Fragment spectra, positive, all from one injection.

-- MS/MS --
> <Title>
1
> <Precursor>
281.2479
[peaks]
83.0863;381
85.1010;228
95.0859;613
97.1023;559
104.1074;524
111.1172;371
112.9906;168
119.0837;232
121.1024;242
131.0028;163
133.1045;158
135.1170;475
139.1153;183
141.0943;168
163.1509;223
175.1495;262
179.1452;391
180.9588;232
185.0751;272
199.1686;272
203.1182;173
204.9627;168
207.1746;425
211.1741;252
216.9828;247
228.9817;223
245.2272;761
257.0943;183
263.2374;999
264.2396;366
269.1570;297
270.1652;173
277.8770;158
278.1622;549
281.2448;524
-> Mass differences fit H2O to 263.2374, 2 H2O to 245.2272. By mass alone: 135.1170 C10H15+, 111.1172 C8H15+, 95.0859 C7H11+, 85.1010 C6H13+, 83.0863 C6H11+. RT 450 s.

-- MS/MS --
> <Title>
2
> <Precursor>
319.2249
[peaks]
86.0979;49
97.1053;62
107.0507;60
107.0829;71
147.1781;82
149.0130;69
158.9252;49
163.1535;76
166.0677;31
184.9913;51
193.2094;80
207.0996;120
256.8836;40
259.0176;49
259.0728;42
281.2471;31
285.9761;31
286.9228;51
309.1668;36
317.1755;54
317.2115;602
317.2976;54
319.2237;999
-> Ion formula C18H32NaO3+; adduct and structure open. Another ion of the same compound would help confirm this. RT 451 s.

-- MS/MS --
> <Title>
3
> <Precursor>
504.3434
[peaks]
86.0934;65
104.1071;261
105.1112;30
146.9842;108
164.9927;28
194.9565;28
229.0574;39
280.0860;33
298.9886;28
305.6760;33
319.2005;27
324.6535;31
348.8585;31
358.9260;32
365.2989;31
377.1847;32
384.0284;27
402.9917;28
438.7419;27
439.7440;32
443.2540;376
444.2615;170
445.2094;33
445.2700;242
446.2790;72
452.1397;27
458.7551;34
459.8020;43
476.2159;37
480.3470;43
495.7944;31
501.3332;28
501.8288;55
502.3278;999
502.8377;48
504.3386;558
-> Tentative formulas, best first: C24H52NNaO6P+ (55% of fragment height). The first would be C24H52NO6P as [M+Na]+. If C24H52NNaO6P+: fragments: 480.3470 C24H51NO6P+, 445.2700 C21H43NaO6P+, 146.9842 C4H4O4P+, 104.1071 C5H14NO+. Mass differences fit C3H9N to 445.2700. RT 451 s.

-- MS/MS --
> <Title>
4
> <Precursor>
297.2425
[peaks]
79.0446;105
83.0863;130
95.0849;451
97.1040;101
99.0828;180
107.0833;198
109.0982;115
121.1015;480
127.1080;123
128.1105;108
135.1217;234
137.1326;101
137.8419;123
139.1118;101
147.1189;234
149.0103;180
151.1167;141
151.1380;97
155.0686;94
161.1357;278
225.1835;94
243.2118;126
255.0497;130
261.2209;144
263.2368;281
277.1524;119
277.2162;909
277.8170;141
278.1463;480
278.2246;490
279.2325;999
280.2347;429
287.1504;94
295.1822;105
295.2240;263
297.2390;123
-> Ion formula C18H33O3+; adduct and structure open. RT 451 s.

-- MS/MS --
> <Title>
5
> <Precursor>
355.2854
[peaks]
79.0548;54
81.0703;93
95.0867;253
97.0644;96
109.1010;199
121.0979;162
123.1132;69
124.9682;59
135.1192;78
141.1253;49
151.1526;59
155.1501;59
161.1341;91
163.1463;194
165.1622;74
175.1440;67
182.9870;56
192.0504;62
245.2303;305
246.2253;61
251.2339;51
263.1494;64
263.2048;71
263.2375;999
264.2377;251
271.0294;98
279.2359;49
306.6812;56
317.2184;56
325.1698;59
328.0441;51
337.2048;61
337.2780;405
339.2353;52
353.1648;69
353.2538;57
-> Probably MG 18:2, C21H38O4, as [M+H]+. RT 452 s.

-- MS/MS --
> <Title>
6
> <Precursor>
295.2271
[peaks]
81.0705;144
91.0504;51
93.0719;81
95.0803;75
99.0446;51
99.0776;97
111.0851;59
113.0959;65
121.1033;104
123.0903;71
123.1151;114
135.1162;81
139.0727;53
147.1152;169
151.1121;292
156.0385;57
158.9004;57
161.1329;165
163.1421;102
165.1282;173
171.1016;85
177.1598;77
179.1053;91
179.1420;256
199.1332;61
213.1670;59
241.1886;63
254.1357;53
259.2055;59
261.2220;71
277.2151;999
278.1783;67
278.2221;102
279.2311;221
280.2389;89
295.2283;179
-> Ion formula C18H31O3+; adduct and structure open. RT 453 s.

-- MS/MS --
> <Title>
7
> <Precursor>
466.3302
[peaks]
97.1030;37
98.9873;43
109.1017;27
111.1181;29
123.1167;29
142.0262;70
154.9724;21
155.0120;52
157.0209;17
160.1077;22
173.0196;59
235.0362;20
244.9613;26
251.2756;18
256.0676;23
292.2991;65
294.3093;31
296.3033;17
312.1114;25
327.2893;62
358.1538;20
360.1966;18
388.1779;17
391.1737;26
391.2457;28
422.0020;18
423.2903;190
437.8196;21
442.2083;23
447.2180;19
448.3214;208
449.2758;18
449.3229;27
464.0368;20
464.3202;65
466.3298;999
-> Ion formula C23H49NO6P+; adduct and structure open. This scan alone may not settle the call. RT 454 s.

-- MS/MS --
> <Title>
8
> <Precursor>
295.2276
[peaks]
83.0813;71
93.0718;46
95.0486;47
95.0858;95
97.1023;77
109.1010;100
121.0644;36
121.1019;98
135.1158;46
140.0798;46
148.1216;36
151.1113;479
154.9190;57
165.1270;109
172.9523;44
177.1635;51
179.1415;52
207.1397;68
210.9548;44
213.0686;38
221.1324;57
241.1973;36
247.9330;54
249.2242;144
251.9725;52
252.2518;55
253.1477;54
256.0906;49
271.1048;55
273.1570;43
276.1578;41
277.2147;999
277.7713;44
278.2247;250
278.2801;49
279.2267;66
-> Ion formula C18H31O3+; adduct and structure open. RT 455 s.

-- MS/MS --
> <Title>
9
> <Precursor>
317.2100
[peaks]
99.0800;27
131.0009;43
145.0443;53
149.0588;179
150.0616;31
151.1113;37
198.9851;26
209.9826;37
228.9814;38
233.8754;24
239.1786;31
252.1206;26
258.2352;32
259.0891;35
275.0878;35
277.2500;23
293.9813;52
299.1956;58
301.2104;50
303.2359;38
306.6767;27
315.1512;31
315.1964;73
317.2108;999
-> Ion formula C18H30NaO3+; adduct and structure open. Another ion of the same compound would help confirm this. RT 455 s.

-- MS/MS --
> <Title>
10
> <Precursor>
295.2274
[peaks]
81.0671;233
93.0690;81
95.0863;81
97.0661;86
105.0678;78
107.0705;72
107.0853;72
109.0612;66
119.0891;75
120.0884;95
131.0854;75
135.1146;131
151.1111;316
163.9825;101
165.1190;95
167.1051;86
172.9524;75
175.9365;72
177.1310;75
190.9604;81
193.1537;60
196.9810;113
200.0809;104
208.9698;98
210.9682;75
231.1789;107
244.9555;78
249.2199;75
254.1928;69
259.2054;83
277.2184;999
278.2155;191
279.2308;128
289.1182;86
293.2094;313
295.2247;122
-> Ion formula C18H31O3+; adduct and structure open. RT 456 s.

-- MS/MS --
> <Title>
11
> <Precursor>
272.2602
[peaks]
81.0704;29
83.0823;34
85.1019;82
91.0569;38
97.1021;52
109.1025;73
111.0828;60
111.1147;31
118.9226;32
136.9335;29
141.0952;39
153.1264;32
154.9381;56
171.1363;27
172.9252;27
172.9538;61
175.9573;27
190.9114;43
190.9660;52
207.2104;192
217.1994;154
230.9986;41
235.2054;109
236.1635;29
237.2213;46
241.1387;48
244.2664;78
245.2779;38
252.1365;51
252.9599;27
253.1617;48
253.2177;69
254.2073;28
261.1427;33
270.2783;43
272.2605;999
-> Mass differences fit CO to 244.2664. By mass alone: 85.1019 C6H13+. RT 457 s.

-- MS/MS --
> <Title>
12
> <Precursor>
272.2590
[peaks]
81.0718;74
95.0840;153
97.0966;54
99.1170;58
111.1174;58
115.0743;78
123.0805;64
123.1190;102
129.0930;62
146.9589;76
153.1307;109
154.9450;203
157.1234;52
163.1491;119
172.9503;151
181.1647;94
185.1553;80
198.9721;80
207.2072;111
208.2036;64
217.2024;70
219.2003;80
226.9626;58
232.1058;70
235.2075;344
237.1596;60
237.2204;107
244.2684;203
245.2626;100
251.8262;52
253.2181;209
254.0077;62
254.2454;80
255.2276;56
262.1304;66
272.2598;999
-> Ion formula probably C16H34NO2+. Much of the strong signal is not assigned to this ion. RT 459 s.

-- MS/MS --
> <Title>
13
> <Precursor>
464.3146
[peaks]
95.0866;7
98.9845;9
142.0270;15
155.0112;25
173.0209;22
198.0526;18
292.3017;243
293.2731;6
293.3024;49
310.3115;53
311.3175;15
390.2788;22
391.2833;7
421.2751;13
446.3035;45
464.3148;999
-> Ion formula C23H47NO6P+; adduct and structure open. RT 460 s.

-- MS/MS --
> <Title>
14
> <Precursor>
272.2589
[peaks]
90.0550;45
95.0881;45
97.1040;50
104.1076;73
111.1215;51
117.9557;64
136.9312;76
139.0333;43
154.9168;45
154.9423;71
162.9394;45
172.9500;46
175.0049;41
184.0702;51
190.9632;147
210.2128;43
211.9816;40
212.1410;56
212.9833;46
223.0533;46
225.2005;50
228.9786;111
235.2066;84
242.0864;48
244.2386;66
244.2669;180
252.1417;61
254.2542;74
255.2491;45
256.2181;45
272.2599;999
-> Ion formula probably C16H34NO2+. RT 460 s.

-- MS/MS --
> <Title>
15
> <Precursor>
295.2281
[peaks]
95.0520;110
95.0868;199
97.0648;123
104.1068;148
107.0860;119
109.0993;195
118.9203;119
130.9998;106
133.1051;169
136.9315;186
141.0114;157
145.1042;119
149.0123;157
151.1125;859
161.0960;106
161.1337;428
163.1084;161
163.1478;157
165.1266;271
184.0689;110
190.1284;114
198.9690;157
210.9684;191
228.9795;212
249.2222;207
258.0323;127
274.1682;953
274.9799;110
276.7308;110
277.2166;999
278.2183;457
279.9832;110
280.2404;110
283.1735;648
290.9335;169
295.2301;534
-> Ion formula probably C18H31O3+. RT 462 s.

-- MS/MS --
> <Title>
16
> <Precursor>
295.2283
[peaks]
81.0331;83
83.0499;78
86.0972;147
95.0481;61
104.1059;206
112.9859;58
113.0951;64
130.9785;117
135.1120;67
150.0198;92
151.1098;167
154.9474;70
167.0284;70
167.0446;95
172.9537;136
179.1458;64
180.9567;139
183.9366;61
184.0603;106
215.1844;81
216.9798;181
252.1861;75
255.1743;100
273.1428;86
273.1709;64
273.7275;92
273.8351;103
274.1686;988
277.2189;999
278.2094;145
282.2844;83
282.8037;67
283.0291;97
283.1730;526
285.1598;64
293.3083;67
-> Mass differences fit H2O to 277.2189. By mass alone: 86.0972 C5H12N+, 83.0499 C5H7O+. RT 463 s.

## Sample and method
Organism: Mus musculus
Acquired on: Bruker impact HD (Q-TOF)
Preparation in this study: Untargeted LC-MS/MS on a Bruker impact HD Q-TOF of extracts from maternal and fetal tissues, serum, urine, feces and cecal content.
Material: maternal small intestine
Time: embryonic day 17.5
Title: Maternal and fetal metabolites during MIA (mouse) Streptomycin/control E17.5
